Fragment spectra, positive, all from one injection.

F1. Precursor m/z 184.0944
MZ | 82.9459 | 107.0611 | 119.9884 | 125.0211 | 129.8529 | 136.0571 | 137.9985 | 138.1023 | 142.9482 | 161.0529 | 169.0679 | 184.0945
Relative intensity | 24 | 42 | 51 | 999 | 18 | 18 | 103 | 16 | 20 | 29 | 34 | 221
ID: Tentatively Carnitine, C[N+](C)(C)CC(O)CC(=O)O (C7H15NO3, [M+Na]+). (p = 0.63). It comes off at 0.3 min.
Ranked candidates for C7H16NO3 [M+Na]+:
- Carnitine, C[N+](C)(C)CC(O)CC(=O)O: 63%
- none of these: 37%
Assigned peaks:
- 184.0945 C7H15NNaO3+ (precursor)
- 125.0211 C4H6NaO3+ (C3H9N lost)

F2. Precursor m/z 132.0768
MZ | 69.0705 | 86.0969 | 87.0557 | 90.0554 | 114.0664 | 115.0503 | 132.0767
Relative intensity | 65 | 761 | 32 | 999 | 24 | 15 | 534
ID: [M+H]+ of C4H9N3O2, probably Creatine, CN(CC(=O)O)C(=N)N. Class: Carboxylic acids and derivatives. (p = 0.88). It comes off at 0.4 min.
Ranked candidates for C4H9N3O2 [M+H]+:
- Creatine, CN(CC(=O)O)C(=N)N: 88%
- none of these: 12%
Assigned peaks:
- 132.0767 C4H10N3O2+ (precursor)
- 90.0554 C3H8NO2+ (CH2N2 lost)

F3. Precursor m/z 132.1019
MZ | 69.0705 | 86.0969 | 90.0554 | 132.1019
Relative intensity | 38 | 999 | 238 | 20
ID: Tentatively Leucine, CC(C)CC(N)C(=O)O or a related isomer (C6H13NO2, [M+H]+). Class: Carboxylic acids and derivatives. (p = 0.55). It comes off at 0.4 min.
Ranked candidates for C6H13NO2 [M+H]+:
- Leucine, CC(C)CC(N)C(=O)O: 55%
- Isoleucine, CCC(C)C(N)C(=O)O: 6%
- none of these: 39%
Assigned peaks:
- 132.1019 C6H14NO2+ (precursor)
- 90.0554 C3H8NO2+ (C3H6 lost)
- 86.0969 C5H12N+ (CH2O2 lost)

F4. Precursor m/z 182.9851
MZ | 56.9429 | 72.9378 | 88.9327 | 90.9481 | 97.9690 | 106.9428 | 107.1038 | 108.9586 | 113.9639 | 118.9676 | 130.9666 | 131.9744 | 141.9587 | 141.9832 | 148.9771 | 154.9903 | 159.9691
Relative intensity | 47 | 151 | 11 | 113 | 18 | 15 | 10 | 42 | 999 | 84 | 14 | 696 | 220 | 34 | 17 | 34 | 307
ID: Reads as inorganic or metal-containing ion. (p = 0.80). It comes off at 0.1 min.

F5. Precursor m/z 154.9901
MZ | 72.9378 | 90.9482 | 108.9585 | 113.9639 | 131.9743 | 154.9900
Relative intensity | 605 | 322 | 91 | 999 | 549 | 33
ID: Reads as inorganic or metal-containing ion. (p = 0.80). It comes off at 0.5 min.

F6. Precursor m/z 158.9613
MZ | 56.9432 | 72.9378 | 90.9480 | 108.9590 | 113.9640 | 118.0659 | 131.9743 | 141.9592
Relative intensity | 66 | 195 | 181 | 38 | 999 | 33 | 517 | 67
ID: Reads as inorganic or metal-containing ion. (p = 0.80). It comes off at 0.1 min.

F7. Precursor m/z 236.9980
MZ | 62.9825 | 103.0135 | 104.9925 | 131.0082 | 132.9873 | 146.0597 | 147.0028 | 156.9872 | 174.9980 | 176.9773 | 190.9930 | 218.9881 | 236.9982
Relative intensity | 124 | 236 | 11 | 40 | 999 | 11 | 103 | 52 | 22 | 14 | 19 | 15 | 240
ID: Reads as inorganic or metal-containing ion. A better scan would help confirm this. (p = 0.78). It comes off at 0.4 min.

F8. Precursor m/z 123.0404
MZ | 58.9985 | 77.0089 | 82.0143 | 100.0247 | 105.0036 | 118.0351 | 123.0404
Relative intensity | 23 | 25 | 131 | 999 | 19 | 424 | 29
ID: Likely magnesium adduct ion: MgC4H7N2O+. (p = 0.89). It comes off at 0.2 min.

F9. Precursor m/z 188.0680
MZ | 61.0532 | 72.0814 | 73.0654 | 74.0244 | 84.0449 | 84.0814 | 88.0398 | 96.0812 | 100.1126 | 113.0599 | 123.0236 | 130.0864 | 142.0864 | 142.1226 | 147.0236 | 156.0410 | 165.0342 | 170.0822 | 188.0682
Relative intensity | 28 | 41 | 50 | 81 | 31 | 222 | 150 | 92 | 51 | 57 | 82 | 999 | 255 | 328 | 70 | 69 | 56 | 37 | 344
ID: Fragments with one fitting formula: 113.0599 C6H9O2+, 96.0812 C6H10N+, 88.0398 C3H6NO2+, 84.0814 C5H10N+. No formula scored well. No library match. It comes off at 0.5 min.

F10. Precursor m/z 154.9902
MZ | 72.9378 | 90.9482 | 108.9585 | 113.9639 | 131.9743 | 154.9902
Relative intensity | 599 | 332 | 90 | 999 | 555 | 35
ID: Reads as inorganic or metal-containing ion. (p = 0.80). It comes off at 0.1 min.

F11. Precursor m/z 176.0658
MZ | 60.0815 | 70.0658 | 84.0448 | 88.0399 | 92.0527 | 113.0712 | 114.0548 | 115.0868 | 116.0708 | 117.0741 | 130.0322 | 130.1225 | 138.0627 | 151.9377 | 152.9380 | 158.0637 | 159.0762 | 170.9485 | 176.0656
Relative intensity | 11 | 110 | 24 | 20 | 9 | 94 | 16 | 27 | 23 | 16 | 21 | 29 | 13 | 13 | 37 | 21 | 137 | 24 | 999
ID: Fragments with one fitting formula: 113.0712 C5H9N2O+, 88.0399 C3H6NO2+. No formula scored well. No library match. It comes off at 0.4 min.

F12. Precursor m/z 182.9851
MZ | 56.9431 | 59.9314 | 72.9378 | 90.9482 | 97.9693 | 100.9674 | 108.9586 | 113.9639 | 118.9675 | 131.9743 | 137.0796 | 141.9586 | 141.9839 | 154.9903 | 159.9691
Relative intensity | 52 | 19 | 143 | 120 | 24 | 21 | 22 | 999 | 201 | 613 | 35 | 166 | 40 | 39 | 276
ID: Reads as inorganic or metal-containing ion. (p = 0.80). It comes off at 0.6 min.

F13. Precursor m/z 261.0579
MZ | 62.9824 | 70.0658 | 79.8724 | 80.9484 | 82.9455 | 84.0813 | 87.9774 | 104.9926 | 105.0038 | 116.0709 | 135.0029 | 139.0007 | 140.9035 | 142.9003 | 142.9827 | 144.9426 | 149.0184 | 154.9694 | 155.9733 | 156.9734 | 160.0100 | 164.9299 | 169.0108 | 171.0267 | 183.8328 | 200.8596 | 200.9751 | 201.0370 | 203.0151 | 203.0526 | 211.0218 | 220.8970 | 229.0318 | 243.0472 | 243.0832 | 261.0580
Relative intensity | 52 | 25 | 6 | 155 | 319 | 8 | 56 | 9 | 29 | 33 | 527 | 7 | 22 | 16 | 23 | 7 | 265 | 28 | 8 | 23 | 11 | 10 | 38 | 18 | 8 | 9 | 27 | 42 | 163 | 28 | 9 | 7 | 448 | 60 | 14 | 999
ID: C8H14NaO8+; most likely C8H14O8 as [M+Na]+. No structure assigned. It comes off at 0.3 min.

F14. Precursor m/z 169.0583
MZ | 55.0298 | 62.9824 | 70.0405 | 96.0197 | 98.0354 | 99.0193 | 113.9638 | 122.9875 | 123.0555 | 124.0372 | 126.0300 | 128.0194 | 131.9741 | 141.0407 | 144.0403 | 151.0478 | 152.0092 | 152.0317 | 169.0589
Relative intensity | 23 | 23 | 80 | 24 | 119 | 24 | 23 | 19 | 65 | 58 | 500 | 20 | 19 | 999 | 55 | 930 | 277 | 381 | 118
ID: [M+Na]+ of C5H10N2O3, probably Glutamine, NC(=O)CCC(N)C(=O)O. Class: Carboxylic acids and derivatives. (p = 0.85). It comes off at 0.3 min.
Ranked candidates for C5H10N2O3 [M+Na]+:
- Glutamine, NC(=O)CCC(N)C(=O)O: 85%
- none of these: 15%
Assigned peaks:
- 169.0589 C5H10N2NaO3+ (precursor)
- 152.0317 C5H7NNaO3+ (NH3 lost)
- 151.0478 C5H8N2NaO2+ (H2O lost)
- 124.0372 C4H7NNaO2+ (CH3NO lost)

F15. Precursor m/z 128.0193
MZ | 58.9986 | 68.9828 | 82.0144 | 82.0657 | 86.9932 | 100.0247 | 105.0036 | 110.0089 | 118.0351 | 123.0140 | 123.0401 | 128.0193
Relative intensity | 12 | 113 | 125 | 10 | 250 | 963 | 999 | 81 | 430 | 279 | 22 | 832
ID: Likely magnesium adduct ion: MgC3H6NO3+. (p = 0.73). It comes off at 0.2 min.

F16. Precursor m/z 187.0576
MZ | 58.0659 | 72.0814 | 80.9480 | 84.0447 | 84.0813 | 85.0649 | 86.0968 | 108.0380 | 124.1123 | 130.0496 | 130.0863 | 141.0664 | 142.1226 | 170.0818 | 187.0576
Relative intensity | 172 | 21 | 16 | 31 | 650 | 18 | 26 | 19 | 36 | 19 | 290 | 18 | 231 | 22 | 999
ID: No formula scored well. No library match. It comes off at 0.3 min.

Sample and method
Source: Mus musculus
Acquired on: Q Exactive
Method: C18 RP UHPLC, Q Exactive, positive mode
Treatment: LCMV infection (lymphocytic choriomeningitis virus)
Material: blood serum
Extract: 80% methanol
Data set: Lab Serum Samples 11122019
Accession: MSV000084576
